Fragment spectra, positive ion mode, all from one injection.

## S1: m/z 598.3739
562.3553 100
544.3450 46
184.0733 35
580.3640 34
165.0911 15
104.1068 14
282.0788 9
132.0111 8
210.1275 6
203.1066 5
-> Mass differences fit H2O to 580.3640. Small ions: 165.0911 C10H13O2+, 104.1068 C5H14NO+. RT = 820 s

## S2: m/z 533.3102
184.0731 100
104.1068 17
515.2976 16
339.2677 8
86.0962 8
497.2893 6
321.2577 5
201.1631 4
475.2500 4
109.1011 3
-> Small ions: 104.1068 C5H14NO+, 86.0962 C5H12N+. RT = 816 s

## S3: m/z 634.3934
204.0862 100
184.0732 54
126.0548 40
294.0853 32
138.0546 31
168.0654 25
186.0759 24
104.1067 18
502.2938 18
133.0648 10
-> Candidate ion formulas, none certain: C35H56NO9+ 0.66. Assuming C35H56NO9+: fragments: 502.2938 C32H40NO4+, 204.0862 C8H14NO5+, 186.0759 C8H12NO4+, 168.0654 C8H10NO3+, 133.0648 C9H9O+. RT = 834 s

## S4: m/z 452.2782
281.2257 100 C21H29+
434.2723 40
313.2524 29 C22H33O+
313.2154 20 C21H29O2+
159.1167 17 C12H15+
133.1010 16 C10H13+
213.1636 14 C16H21+
184.0730 12 C10H11NNaO+
145.1010 10 C11H13+
185.1326 10 C14H17+
-> Tentative composition C26H39NNaO4+. Another ion of the same compound would help confirm this. RT = 799 s

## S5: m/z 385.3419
84.0806 100 C5H10N+
385.3423 61 C22H45N2O3+ precursor
184.0731 21
322.3097 17 C21H40NO+
367.3353 16
130.0861 10 C6H12NO2+
147.1126 9 C6H15N2O2+
159.1166 4 C12H15+
95.0854 4
129.1019 4
-> Ion C22H45N2O3+, likely [M+H]+ of C22H44N2O3; structure open. Class: Carboxylic acids and derivatives. RT = 834 s.
Structure candidates for C22H44N2O3 [M+H]+, most likely first: 2-amino-6-(hexadecanoylamino)hexanoic acid, CCCCCCCCCCCCCCCC(=O)NCCCCC(N)C(=O)O (0.18); Lys-C16:0, CCCCCCCCCCCCCCCC(=O)NC(CCCCN)C(=O)O (0.12); not listed (0.70)

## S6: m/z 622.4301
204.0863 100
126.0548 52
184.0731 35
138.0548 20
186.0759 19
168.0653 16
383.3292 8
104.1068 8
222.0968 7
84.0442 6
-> Small ions: 168.0653 C8H10NO3+, 138.0548 C7H8NO2+, 126.0548 C6H8NO2+, 104.1068 C5H14NO+, 84.0442 C4H6NO+. RT = 826 s

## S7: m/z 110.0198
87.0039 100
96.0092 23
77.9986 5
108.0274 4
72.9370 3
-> Probably not a sample metabolite as such: magnesium adduct ion, MgC2H4N3O+. RT = 837 s

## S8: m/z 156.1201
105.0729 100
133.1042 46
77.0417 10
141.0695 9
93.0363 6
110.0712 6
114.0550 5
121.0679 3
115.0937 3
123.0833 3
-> No confident match or formula. RT = 792 s

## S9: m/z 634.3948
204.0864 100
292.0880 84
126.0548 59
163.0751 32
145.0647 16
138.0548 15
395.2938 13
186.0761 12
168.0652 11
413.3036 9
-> Small ions: 168.0652 C8H10NO3+, 138.0548 C7H8NO2+, 126.0548 C6H8NO2+. Candidate ion formulas, none certain: C35H56NO9+ 0.34. RT = 801 s

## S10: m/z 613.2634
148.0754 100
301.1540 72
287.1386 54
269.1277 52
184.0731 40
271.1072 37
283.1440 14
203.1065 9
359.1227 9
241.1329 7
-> Candidate ion formulas, none certain: C27H42N4O10P+ 0.10. RT = 822 s

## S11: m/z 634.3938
204.0863 100 C8H14NO5+
126.0548 65 C6H8NO2+
138.0548 14 C7H8NO2+
292.0881 14 C22H12O+•
168.0652 12 C8H10NO3+
186.0759 12 C8H12NO4+
84.0443 8 C4H6NO+
395.2938 7 C27H39O2+
163.0750 6 C10H11O2+
184.0732 5
-> Tentative composition C35H56NO9+. RT = 814 s.
Structure candidates for C35H55NO9 [M+H]+, most likely first: CC(=O)NC1C(OC2CCC3(C)C(CCC4C3CC(=O)C3(C)C4CC4OC5(CCC(C)CO5)C(C)C43)C2)OC(CO)C(O)C1O (0.12); CC(=O)NC1C(OC2CCC3(C)C(=CCC4C3CCC3(C)C4CC4OC5(CCC(C)CO5)C(C)C43O)C2)OC(CO)C(O)C1O (in silico) (0.06); not listed (0.82)

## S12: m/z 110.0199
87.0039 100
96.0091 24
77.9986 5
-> Probably not a sample metabolite as such: magnesium adduct ion, MgC2H4N3O+. RT = 829 s

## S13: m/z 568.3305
427.2657 100 C27H39O2S+
88.0392 88 C3H6NO2+
550.3191 33 C30H48NO6S+
532.3082 27 C30H46NO5S+
395.2935 21 C27H39O2+
120.0112 16 C3H6NO2S+
393.2785 9 C27H37O2+
445.2764 9 C27H41O3S+
184.0732 7
159.1165 7 C12H15+
-> Tentative composition C30H50NO7S+. RT = 797 s

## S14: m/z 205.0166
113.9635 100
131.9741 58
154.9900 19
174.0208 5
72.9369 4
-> Likely inorganic or metal-containing ion. RT = 846 s

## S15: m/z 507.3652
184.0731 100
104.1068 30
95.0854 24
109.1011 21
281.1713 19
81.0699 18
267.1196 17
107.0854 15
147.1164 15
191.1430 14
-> Small ions: 147.1164 C11H15+, 109.1011 C8H13+, 107.0854 C8H11+, 104.1068 C5H14NO+, 95.0854 C7H11+, 81.0699 C6H9+. RT = 808 s

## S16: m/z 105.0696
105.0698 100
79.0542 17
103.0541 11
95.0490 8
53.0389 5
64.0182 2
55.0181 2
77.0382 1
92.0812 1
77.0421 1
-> Ion formula C8H9+; adduct and structure open. RT = 793 s

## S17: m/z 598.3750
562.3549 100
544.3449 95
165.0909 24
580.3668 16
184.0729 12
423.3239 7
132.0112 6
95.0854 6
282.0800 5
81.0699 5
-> Mass differences fit 2 H2O to 562.3549, 3 H2O to 544.3449. Small ions: 95.0854 C7H11+, 81.0699 C6H9+. Candidate ion formulas, none certain: C32H56NO7S+ 0.19. RT = 800 s

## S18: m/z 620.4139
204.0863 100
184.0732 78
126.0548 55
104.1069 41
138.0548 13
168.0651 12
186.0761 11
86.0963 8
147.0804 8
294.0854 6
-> Candidate ion formulas, none certain: C35H58NO8+ 0.77. Assuming C35H58NO8+: main product ions: 204.0863 C8H14NO5+, 168.0651 C8H10NO3+, 147.0804 C10H11O+, 138.0548 C7H8NO2+, 126.0548 C6H8NO2+, 104.1069 C5H14NO+, 86.0963 C5H12N+. RT = 835 s

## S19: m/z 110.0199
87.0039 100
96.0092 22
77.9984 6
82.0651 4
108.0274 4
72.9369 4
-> Probably not a sample metabolite as such: magnesium adduct ion, MgC2H4N3O+. RT = 798 s

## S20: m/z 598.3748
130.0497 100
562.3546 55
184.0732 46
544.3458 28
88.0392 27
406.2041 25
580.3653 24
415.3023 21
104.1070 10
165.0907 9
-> Mass differences fit H2O to 580.3653, 2 H2O to 562.3546. Small ions: 130.0497 C5H8NO3+, 104.1070 C5H14NO+, 88.0392 C3H6NO2+. Candidate ion formulas, none certain: C32H56NO7S+ 0.21. RT = 827 s

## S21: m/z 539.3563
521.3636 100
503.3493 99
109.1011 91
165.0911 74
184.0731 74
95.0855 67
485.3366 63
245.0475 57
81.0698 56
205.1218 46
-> Small ions: 165.0911 C10H13O2+, 109.1011 C8H13+, 95.0855 C7H11+, 81.0698 C6H9+. RT = 792 s

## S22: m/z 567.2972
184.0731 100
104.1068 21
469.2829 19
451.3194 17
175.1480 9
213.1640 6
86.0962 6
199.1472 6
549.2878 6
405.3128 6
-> Small ions: 104.1068 C5H14NO+, 86.0962 C5H12N+. Candidate ion formulas, none certain: C33H44ClN2O4+ 0.09. RT = 821 s

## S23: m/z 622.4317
204.0863 100 C8H14NO5+
126.0547 58 C6H8NO2+
232.0810 18 C9H14NO6+
138.0550 13 C7H8NO2+
184.0736 13 C9H12O4+•
186.0760 13 C8H12NO4+
168.0653 13 C8H10NO3+
84.0444 6 C4H6NO+
586.3107 5
104.1068 4 C5H14NO+
-> Ion C35H60NO8+, likely [M+H]+ of C35H59NO8; structure open. Class: Steroids and steroid derivatives. RT = 795 s

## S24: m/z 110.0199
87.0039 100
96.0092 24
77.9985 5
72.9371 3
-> Probably not a sample metabolite as such: magnesium adduct ion, MgC2H4N3O+. RT = 812 s

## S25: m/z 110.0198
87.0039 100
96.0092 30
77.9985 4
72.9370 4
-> Probably not a sample metabolite as such: magnesium adduct ion, MgC2H4N3O+. RT = 844 s

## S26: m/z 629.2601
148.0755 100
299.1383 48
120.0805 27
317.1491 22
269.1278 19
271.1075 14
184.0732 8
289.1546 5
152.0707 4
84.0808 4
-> Small ions: 120.0805 C8H10N+. Candidate ion formulas, none certain: C34H37N4O8+ 0.24; C21H45N2O19+ 0.21. RT = 813 s

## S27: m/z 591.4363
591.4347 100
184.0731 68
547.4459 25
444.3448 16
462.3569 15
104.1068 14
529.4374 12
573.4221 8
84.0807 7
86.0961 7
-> Mass differences fit CO2 to 547.4459. Small ions: 104.1068 C5H14NO+, 86.0961 C5H12N+, 84.0807 C5H10N+. RT = 832 s

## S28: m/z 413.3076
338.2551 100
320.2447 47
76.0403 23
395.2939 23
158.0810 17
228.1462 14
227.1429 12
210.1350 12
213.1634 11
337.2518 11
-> Small ions: 158.0810 C7H12NO3+. RT = 798 s

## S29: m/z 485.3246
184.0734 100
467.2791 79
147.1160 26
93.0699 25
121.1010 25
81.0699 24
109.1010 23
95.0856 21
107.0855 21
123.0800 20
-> Small ions: 147.1160 C11H15+, 123.0800 C8H11O+, 121.1010 C9H13+, 109.1010 C8H13+, 107.0855 C8H11+, 95.0856 C7H11+, 93.0699 C7H9+, 81.0699 C6H9+. RT = 810 s

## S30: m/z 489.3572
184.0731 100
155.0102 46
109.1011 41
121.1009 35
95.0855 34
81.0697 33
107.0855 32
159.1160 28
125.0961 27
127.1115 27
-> Small ions: 159.1160 C12H15+, 127.1115 C8H15O+, 125.0961 C8H13O+, 121.1009 C9H13+, 109.1011 C8H13+, 107.0855 C8H11+, 95.0855 C7H11+, 81.0697 C6H9+. RT = 809 s

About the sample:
Organism: Homo sapiens
Material: meconium
Method: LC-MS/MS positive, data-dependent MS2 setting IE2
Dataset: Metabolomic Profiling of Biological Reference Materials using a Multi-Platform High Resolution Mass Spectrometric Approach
Keywords: Metabolomics, Biofluid
MassIVE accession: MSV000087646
